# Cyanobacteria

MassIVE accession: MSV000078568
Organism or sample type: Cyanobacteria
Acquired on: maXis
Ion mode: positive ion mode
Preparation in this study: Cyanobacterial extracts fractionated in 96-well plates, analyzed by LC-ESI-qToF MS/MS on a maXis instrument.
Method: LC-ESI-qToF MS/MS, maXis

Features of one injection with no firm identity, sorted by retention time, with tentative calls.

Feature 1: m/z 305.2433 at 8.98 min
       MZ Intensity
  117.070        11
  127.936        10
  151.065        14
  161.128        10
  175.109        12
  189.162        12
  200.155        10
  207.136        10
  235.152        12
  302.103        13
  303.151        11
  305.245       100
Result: Ion formula probably C18H34NaO2+. This ion alone may not settle the call.

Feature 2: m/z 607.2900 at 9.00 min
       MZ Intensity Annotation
  327.228         7
  328.230         1
  339.223         1
  434.243         1
  446.204         1 C26H28N3O4+
  447.216         1
  459.216         1
  460.225         2
  461.235         3 C30H29N4O+
  462.238         1
  473.232         1
  489.268         1
  505.225         1 C31H29N4O3+
  506.233         1 C33H32NO4+
  507.273         1 C32H35N4O2+
  517.262         1 C33H33N4O2+ loss of C3H6O3
  519.239         1 C32H31N4O3+ loss of C4H8O2
  520.243         1
  533.255        10 C33H33N4O3+ loss of C3H6O2
  534.258         4
  535.270         8 C33H35N4O3+ loss of C3H4O2
  536.273         3
  537.272         1
  550.258         3 C35H36NO5+ loss of CH3N3
  551.259         1
  562.253         1
  607.294       100 precursor
Result: Ion formula probably C36H39N4O5+. This ion alone may not settle the call.

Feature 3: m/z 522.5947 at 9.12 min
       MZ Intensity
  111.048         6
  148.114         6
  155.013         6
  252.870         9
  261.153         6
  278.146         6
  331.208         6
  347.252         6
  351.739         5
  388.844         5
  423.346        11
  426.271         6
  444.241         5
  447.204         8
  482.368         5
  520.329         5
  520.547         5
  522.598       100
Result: Ion formula probably C36H76N+. This scan alone may not settle the call.

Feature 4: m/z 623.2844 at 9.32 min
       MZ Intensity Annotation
  168.059         2
  402.195         2
  407.221         2
  450.239         2
  452.205         2
  463.210         5
  477.228         5 C30H29N4O2+
  478.233         3
  499.218         2 C30H31N2O5+
  513.216         2
  531.246         2 C31H35N2O6+ loss of C5H4N2
  533.251         2 C33H33N4O3+ loss of C3H6O3
  535.243         3
  535.261         3 C34H35N2O4+ loss of C2H4N2O2
  545.255         3 C34H33N4O3+ loss of C2H6O3
  546.249         2
  549.255         2 C33H33N4O4+ loss of C3H6O2
  550.257        18 C35H36NO5+ loss of CH3N3O
  551.261         8
  552.264         3
  573.239         2
  574.251         2
  593.258         2
  595.241         3
  611.621         2
  620.410         2
  620.466         4
  623.285       100 precursor
Result: Likely formula C36H38N4O6 ([M+H]+, ion C36H39N4O6+). Likely class: Tetrapyrroles and derivatives. This scan alone may not settle the call.

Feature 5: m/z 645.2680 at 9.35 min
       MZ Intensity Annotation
  133.099         9
  158.967        17
  165.064         8
  196.067         9 C6H11N3NaO3+
  226.951         9
  263.128        10
  301.210         9
  347.163         9
  411.327        11
  459.386         9
  461.265         8
  465.305         8
  488.259         9
  502.230         8
  507.878        10
  508.259         9
  535.243         9
  537.225        12
  543.754         8
  547.260        10
  556.137         8
  585.263        16
  586.254        12
  591.263         8
  613.238         8 C35H34N4NaO5+ loss of CH4O
  627.280         8
  629.295         9
  645.265       100 precursor
Result: Ion formula probably C36H38N4NaO6+. This ion alone may not settle the call.

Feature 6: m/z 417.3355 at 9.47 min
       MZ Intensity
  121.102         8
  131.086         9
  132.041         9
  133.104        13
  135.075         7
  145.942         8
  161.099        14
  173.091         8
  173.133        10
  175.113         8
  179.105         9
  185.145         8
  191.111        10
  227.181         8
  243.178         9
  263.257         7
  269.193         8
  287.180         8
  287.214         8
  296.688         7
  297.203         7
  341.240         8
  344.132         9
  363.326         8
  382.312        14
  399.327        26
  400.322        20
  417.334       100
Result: Ion formula probably C27H45O3+.

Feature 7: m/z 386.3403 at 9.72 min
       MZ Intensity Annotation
  105.069        28   C8H9+
  106.071         5
  109.102         3  C8H13+
  113.132         3  C8H17+
  122.096         6 C8H12N+
  123.095         3
  123.155         3
  173.138         4
  274.213         3 C18H28NO+
  289.140         3
  320.170         4
  340.777         3
  344.299         3
  348.277         3
  348.324         4 C23H42NO+ loss of C3H2
  349.332         4
  363.778         3
  384.272         2
  386.341       100 precursor
Result: Tentatively the lipid FA 18:1 amide of phenethylamine (C26H43NO, [M+H]+).

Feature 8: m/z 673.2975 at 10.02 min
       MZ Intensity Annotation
  226.946         7
  257.115         5
  455.219         6
  483.218         6
  495.217         5
  509.195         7
  510.228         6
  517.276         5
  543.275         6
  555.231         8
  583.270         8
  584.284         5
  599.259        23
  600.271        10 C37H39NNaO5+ loss of CH3N3O
  600.337         6
  601.269         6
  602.318        10
  610.236         5
  627.199         5
  627.248        13 C37H36N2NaO6+ loss of CH6N2
  628.245         8 C36H35N3NaO6+ loss of C2H7N
  631.418         6
  655.285         8 C38H40N4NaO5+ loss of H2O
  656.308         7
  657.295         8
  670.601         6
  671.407         6
  673.297       100 precursor
Result: Likely formula C38H42N4O6 ([M+Na]+, ion C38H42N4NaO6+). This scan alone may not settle the call.

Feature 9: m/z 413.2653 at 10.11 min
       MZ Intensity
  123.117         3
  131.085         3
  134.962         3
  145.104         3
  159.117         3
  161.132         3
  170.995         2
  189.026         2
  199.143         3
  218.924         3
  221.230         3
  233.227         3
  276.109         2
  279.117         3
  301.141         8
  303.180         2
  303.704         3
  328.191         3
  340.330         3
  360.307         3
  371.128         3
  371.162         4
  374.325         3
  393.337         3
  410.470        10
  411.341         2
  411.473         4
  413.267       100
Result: Ion formula probably C24H38NaO4+. This scan alone may not settle the call.

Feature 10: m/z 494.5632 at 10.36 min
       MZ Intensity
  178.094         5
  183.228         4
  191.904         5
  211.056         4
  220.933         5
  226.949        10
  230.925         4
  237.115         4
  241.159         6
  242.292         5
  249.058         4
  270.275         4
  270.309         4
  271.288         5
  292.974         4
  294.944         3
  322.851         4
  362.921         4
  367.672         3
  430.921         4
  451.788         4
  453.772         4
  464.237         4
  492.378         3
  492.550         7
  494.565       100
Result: Ion formula probably C34H72N+. This scan alone may not settle the call.

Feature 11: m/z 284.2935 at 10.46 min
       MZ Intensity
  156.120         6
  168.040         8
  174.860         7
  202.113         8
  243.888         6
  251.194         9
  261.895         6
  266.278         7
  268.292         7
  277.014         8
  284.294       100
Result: Ion formula probably C18H38NO+.

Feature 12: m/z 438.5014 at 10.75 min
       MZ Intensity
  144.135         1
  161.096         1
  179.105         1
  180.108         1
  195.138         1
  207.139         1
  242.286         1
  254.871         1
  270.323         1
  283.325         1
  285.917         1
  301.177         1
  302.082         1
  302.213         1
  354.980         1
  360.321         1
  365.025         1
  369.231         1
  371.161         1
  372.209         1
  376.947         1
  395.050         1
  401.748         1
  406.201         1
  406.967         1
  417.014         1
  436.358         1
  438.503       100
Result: Ion formula probably C30H64N+. This scan alone may not settle the call.

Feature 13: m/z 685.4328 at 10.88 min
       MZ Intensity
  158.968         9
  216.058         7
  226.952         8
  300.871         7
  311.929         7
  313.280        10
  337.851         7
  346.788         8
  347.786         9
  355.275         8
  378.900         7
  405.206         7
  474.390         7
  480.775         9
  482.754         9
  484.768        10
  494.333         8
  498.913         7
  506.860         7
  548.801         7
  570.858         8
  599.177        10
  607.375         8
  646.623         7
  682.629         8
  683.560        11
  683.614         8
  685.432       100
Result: Ion formula probably C42H63NaO4P+. This ion alone may not settle the call.

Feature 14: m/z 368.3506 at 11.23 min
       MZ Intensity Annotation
  124.118         5
  184.886        10
  204.111         5
  252.876         5
  258.280         6 C16H36NO+
  282.315        54 C19H40N+ loss of C4H6O2
  283.315        16
  284.296         6 C18H38NO+ loss of C5H8O
  284.331         6 C19H42N+ loss of C4H4O2
  298.307         5
  302.204         7
  307.182         6
  308.184         6
  308.328        18 C21H42N+ loss of C2H4O2
  326.342        34 C21H44NO+ loss of C2H2O
  327.350        10
  327.391         8
  328.336         6
  351.267         5
  356.077         5
  368.350       100 precursor
Result: Ion formula probably C23H46NO2+. This scan alone may not settle the call.

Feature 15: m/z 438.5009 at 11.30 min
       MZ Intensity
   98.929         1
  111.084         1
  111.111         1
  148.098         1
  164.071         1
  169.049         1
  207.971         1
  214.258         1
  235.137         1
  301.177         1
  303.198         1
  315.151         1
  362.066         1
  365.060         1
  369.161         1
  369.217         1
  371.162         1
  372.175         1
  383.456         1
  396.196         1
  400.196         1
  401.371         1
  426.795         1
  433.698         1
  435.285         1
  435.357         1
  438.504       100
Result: Ion formula probably C30H64N+. This scan alone may not settle the call.

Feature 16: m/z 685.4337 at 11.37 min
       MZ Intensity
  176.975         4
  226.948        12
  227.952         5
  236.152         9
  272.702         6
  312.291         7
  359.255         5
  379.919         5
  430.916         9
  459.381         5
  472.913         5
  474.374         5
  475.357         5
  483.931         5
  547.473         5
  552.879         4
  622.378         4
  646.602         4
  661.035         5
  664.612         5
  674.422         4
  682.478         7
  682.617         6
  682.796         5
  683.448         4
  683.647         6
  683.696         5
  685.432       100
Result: Ion formula probably C42H63NaO4P+. This ion alone may not settle the call.

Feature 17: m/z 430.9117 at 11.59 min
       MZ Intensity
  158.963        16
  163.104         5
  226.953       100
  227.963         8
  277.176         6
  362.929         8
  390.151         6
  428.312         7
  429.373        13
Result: Likely inorganic or metal-containing ion.

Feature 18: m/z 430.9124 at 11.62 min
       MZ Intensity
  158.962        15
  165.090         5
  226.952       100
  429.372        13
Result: Likely inorganic or metal-containing ion.

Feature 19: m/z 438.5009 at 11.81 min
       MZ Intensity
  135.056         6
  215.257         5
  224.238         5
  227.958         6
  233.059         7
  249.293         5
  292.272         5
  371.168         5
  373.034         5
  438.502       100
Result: Ion formula probably C30H64N+. This scan alone may not settle the call.

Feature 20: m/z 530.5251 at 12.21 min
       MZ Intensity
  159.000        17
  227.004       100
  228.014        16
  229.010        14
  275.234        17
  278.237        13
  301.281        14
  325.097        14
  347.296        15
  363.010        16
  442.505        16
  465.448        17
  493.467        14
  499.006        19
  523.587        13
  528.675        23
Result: Ion formula probably C34H69NNaO+. This ion alone may not settle the call.

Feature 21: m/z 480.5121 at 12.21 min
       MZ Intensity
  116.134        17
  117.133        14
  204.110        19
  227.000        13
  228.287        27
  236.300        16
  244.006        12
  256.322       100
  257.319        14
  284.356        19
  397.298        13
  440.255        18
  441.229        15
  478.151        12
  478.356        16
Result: Ion formula probably C32H66NO+. This scan alone may not settle the call. Much of the strong signal is not assigned to this ion.
